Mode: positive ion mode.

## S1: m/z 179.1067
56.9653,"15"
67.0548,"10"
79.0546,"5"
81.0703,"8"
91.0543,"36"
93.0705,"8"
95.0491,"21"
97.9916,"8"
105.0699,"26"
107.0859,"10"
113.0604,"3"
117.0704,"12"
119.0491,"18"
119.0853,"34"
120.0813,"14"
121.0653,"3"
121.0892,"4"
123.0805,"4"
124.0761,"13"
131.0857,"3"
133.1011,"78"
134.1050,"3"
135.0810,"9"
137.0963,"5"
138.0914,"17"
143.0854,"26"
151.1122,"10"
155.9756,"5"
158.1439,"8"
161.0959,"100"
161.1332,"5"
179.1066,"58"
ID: Precursor loses H2O to 161.0959, 2 H2O to 143.0854, CH2O2 to 133.1011, C2H4O2 to 119.0853. Tentative formulas, best first: C11H15O2+ 0.95. Under C11H15O2+: fragments: 161.0959 C11H13O+, 151.1122 C10H15O+, 143.0854 C11H11+, 137.0963 C9H13O+, 135.0810 C9H11O+, 133.1011 C10H13+, 119.0853 C9H11+, 119.0491 C8H7O+, 117.0704 C9H9+, 107.0859 C8H11+, 105.0699 C8H9+, 95.0491 C6H7O+, 93.0705 C7H9+, 91.0543 C7H7+, 81.0703 C6H9+, 79.0546 C6H7+, 67.0548 C5H7+. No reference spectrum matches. RT 3.2 min.

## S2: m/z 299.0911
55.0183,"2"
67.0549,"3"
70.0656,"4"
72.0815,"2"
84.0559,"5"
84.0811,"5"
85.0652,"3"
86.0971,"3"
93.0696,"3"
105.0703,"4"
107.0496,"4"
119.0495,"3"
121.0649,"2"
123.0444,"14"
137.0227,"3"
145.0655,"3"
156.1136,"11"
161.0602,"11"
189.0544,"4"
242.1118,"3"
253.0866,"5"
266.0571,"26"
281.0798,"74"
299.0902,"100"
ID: Likely formula C17H14O5 ([M+H]+, ion C17H15O5+). (p = 0.88). RT 3.2 min.
Annotated peaks: 85.0652 = C5H9O+ | 93.0696 = C7H9+ | 105.0703 = C8H9+ | 107.0496 = C7H7O+ | 119.0495 = C8H7O+ | 123.0444 = C7H7O2+ | 137.0227 = C7H5O3+ | 161.0602 = C10H9O2+ | 189.0544 = C11H9O3+ | 253.0866 = C16H13O3+ | 266.0571 = C16H10O4+• | 281.0798 = C17H13O4+ | 299.0902 = C17H15O5+ (precursor)

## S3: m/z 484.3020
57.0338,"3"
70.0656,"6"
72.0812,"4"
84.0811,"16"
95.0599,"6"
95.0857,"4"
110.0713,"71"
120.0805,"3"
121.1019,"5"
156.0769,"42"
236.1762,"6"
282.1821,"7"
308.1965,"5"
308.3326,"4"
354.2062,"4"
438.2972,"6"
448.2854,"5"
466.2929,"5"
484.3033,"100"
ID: Best ion formula, uncertain: C24H42N3O7+. (p = 0.62). RT 3.2 min.
Annotated peaks: 70.0656 = C4H8N+ | 72.0812 = C4H10N+ | 84.0811 = C5H10N+ | 95.0599 = C5H7N2+ | 95.0857 = C7H11+ | 110.0713 = C5H8N3+ | 120.0805 = C8H10N+ | 121.1019 = C9H13+ | 156.0769 = C6H10N3O2+ | 236.1762 = C13H22N3O+ | 282.1821 = C14H24N3O3+ | 308.1965 = C16H26N3O3+ | 354.2062 = C22H28NO3+ | 438.2972 = C23H40N3O5+ | 466.2929 = C24H40N3O6+ | 484.3033 = C24H42N3O7+ (precursor)

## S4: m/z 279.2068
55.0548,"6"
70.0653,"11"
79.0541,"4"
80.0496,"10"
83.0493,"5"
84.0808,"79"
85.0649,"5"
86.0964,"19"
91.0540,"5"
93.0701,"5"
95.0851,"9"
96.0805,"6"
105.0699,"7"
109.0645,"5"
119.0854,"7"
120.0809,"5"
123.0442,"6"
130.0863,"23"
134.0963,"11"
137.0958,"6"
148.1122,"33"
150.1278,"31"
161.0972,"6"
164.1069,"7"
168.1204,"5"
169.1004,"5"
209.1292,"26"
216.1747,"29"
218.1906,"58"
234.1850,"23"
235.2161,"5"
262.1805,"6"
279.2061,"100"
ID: Best ion formula, uncertain: C16H27N2O2+. A better scan would help confirm this. (p = 0.75). RT 3.2 min.
Annotated peaks: 55.0548 = C4H7+ | 70.0653 = C4H8N+ | 79.0541 = C6H7+ | 80.0496 = C5H6N+ | 83.0493 = C5H7O+ | 84.0808 = C5H10N+ | 85.0649 = C5H9O+ | 86.0964 = C5H12N+ | 91.0540 = C7H7+ | 93.0701 = C7H9+ | 95.0851 = C7H11+ | 96.0805 = C6H10N+ | 105.0699 = C8H9+ | 109.0645 = C7H9O+ | 119.0854 = C9H11+ | 120.0809 = C8H10N+ | 123.0442 = C7H7O2+ | 130.0863 = C6H12NO2+ | 134.0963 = C9H12N+ | 137.0958 = C9H13O+ | 148.1122 = C10H14N+ | 150.1278 = C10H16N+ | 164.1069 = C10H14NO+ | 169.1004 = C13H13+ | 209.1292 = C11H17N2O2+ | 216.1747 = C15H22N+ | 218.1906 = C15H24N+ | 234.1850 = C15H24NO+ | 235.2161 = C15H27N2+ | 262.1805 = C16H24NO2+ | 279.2061 = C16H27N2O2+ (precursor)

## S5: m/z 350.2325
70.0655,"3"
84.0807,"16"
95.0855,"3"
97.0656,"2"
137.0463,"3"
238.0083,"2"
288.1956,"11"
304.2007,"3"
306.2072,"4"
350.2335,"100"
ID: Best ion formula, uncertain: C20H32NO4+. (p = 0.73). RT 3.2 min.
Ranked candidates for C20H31NO4 [M+H]+: C=C1CCCC2(C)CC3OC(=O)C(CN(C)CC4OCCO4)C3CC12, p=0.34 | none of these, p=0.66
Annotated peaks: 70.0655 = C4H8N+ | 84.0807 = C5H10N+ | 95.0855 = C7H11+ | 97.0656 = C6H9O+ | 137.0463 = C7H7NO2+• | 288.1956 = C18H26NO2+ | 306.2072 = C18H28NO3+ | 350.2335 = C20H32NO4+ (precursor)

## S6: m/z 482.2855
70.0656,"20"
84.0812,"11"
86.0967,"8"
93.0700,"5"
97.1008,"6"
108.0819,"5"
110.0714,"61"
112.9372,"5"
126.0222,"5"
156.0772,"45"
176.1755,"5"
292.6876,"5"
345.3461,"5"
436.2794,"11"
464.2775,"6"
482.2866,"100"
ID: Likely formula C24H39N3O7 ([M+H]+, ion C24H40N3O7+). A better scan would help confirm this. (p = 0.74). RT 3.2 min.
Annotated peaks: 70.0656 = C4H8N+ | 84.0812 = C5H10N+ | 86.0967 = C5H12N+ | 93.0700 = C7H9+ | 97.1008 = C7H13+ | 110.0714 = C5H8N3+ | 156.0772 = C6H10N3O2+ | 176.1755 = C8H22N3O+ | 436.2794 = C23H38N3O5+ | 464.2775 = C24H38N3O6+ | 482.2866 = C24H40N3O7+ (precursor)

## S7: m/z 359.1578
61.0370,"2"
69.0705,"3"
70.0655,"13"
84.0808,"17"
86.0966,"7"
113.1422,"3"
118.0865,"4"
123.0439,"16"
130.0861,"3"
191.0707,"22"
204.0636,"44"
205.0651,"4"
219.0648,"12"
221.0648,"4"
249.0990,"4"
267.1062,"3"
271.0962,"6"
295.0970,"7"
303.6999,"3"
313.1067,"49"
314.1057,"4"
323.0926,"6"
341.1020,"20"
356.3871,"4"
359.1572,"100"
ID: Likely formula C17H24N2O5 ([M+Na]+, ion C17H24N2NaO5+). A better scan would help confirm this. (p = 0.71). RT 3.2 min.
Annotated peaks: 69.0705 = C5H9+ | 70.0655 = C4H8N+ | 84.0808 = C5H10N+ | 86.0966 = C5H12N+ | 118.0865 = C5H12NO2+ | 123.0439 = C7H7O2+ | 130.0861 = C6H12NO2+ | 191.0707 = C11H11O3+ | 204.0636 = C9H11NNaO3+ | 219.0648 = C12H11O4+ | 271.0962 = C16H15O4+ | 359.1572 = C17H24N2NaO5+ (precursor)

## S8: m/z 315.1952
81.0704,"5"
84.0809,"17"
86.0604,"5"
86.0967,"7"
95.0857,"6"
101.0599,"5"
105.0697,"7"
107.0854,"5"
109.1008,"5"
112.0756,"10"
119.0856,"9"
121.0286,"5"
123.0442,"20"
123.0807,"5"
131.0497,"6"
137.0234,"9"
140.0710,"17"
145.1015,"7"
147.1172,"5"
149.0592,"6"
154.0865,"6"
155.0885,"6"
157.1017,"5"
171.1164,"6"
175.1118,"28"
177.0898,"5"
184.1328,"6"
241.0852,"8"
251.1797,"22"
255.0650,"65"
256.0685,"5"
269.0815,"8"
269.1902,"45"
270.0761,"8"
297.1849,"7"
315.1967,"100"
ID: Precursor loses H2O to 297.1849, CH2O2 to 269.1902, CH2O2 + H2O to 251.1797. By mass alone: 171.1164 C13H15+, 157.1017 C12H13+, 147.1172 C11H15+, 145.1015 C11H13+, 123.0807 C8H11O+, 123.0442 C7H7O2+, 119.0856 C9H11+, 112.0756 C6H10NO+, 109.1008 C8H13+, 107.0854 C8H11+, 105.0697 C8H9+, 101.0599 C5H9O2+, 95.0857 C7H11+, 86.0967 C5H12N+, 86.0604 C4H8NO+, 84.0809 C5H10N+, 81.0704 C6H9+. Formula: undetermined. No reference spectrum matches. RT 3.2 min.

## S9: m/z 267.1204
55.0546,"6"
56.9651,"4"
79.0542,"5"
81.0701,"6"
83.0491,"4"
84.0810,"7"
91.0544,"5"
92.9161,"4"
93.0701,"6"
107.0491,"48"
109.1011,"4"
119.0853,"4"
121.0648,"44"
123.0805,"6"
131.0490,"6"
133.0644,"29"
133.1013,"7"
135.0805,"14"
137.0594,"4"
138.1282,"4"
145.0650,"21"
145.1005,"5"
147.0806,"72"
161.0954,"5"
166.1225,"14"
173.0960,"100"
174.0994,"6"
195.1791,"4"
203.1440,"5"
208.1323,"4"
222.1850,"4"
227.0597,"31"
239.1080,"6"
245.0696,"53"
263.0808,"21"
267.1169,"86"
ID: By mass alone: 123.0805 C8H11O+, 93.0701 C7H9+, 91.0544 C7H7+, 84.0810 C5H10N+, 81.0701 C6H9+, 55.0546 C4H7+. Formula: undetermined. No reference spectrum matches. RT 3.2 min.

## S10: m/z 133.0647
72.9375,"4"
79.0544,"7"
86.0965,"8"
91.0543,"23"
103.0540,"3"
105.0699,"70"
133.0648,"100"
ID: Precursor loses CO to 105.0699, C2H2O to 91.0543. By mass alone: 105.0699 C8H9+, 91.0543 C7H7+, 86.0965 C5H12N+, 79.0544 C6H7+. Formula: undetermined. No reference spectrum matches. RT 3.2 min.

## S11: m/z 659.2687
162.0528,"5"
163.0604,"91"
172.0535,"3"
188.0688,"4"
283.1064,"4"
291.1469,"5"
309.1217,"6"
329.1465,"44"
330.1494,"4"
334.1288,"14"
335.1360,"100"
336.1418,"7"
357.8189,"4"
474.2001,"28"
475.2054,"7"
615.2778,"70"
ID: Best ion formula, uncertain: C33H40N4NaO9+. Class: Tetrapyrroles and derivatives. (p = 0.74). RT 3.2 min.
Annotated peaks: 162.0528 = C7H9NNaO2+ | 291.1469 = C17H20N2NaO+ | 309.1217 = C16H18N2NaO3+ | 334.1288 = C17H20NO6+ | 615.2778 = C32H40N4NaO7+

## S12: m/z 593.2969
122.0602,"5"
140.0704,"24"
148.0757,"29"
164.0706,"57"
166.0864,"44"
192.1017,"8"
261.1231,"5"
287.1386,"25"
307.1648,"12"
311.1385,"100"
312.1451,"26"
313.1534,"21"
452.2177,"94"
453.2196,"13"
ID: Likely formula C32H40N4O7 ([M+H]+, ion C32H41N4O7+). Class: Tetrapyrroles and derivatives. (p = 0.88). RT 3.1 min.
Annotated peaks: 122.0602 = C7H8NO+ | 140.0704 = C7H10NO2+ | 148.0757 = C9H10NO+ | 164.0706 = C9H10NO2+ | 166.0864 = C9H12NO2+ | 192.1017 = C11H14NO2+ | 261.1231 = C14H17N2O3+ | 287.1386 = C16H19N2O3+ | 307.1648 = C16H23N2O4+ | 311.1385 = C18H19N2O3+ | 312.1451 = C15H22NO6+ | 313.1534 = C18H21N2O3+ | 452.2177 = C25H30N3O5+

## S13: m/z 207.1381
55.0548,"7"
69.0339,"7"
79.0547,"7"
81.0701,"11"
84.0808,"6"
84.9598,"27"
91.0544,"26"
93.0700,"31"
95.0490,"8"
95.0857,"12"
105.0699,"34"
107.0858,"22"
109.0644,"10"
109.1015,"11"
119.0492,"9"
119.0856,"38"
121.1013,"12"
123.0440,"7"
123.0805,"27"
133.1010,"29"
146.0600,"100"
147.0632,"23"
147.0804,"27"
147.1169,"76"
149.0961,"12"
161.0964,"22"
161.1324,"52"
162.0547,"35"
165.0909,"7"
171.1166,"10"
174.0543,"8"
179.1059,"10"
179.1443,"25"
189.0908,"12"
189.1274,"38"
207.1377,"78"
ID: Composition C13H19O2+; not identified further. (p = 1.00). RT 3.2 min.
Annotated peaks: 55.0548 = C4H7+ | 69.0339 = C4H5O+ | 79.0547 = C6H7+ | 81.0701 = C6H9+ | 91.0544 = C7H7+ | 93.0700 = C7H9+ | 95.0490 = C6H7O+ | 95.0857 = C7H11+ | 105.0699 = C8H9+ | 107.0858 = C8H11+ | 109.0644 = C7H9O+ | 109.1015 = C8H13+ | 119.0492 = C8H7O+ | 119.0856 = C9H11+ | 121.1013 = C9H13+ | 123.0440 = C7H7O2+ | 123.0805 = C8H11O+ | 133.1010 = C10H13+ | 147.0804 = C10H11O+ | 147.1169 = C11H15+ | 149.0961 = C10H13O+ | 161.0964 = C11H13O+ | 161.1324 = C12H17+ | 165.0909 = C10H13O2+ | 171.1166 = C13H15+ | 179.1059 = C11H15O2+ | 189.1274 = C13H17O+ | 207.1377 = C13H19O2+ (precursor)

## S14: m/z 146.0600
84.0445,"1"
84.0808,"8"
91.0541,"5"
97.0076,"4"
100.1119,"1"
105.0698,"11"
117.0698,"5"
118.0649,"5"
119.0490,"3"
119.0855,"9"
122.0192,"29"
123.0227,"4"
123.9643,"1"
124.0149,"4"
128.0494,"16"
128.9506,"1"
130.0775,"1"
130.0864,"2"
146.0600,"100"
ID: Composition C9H8NO+; not identified further. RT 3.2 min.

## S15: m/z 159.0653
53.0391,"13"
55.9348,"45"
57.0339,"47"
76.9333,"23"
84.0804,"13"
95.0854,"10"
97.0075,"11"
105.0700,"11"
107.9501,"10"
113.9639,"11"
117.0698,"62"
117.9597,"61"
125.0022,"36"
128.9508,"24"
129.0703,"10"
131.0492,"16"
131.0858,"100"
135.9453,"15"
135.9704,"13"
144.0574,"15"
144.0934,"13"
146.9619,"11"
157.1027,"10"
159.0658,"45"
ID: By mass alone: 105.0700 C8H9+, 57.0339 C3H5O+, 53.0391 C4H5+. Formula: undetermined. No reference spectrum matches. RT 3.2 min.

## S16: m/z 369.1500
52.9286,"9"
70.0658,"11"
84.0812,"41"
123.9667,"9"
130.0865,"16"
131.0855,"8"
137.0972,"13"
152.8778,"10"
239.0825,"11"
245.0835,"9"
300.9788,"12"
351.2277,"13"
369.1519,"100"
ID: By mass alone: 131.0855 C10H11+, 130.0865 C6H12NO2+, 84.0812 C5H10N+, 70.0658 C4H8N+. Formula: undetermined. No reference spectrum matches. RT 3.2 min.

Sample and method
Sample origin: Mus musculus
MS platform: Q Exactive
Strain: C57BL/6N
Material: stool
Treatment: BBS (control)
Sleep: ad libitum
Latitude and longitude as deposited: 42.06 N, 87.67 W
Time: post stress
Method: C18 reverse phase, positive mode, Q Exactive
Extract: methanol-water (1:1)
Study: ONR Primary - Stool
MassIVE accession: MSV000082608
